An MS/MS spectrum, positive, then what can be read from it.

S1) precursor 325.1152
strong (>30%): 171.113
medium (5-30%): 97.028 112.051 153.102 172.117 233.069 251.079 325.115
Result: Low-mass fragments fit 153.102 C8H13N2O+, 112.051 C4H6N3O+, 97.028 C5H5O2+. No formula scored well. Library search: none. RT = 19 s

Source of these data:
Sample origin: Leptospira
MS platform: Q Exactive
Preparation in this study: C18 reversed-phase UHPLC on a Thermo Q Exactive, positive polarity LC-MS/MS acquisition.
Run details: medium: EMJH medium; method: C18 RP-UHPLC Q Exactive positive mode
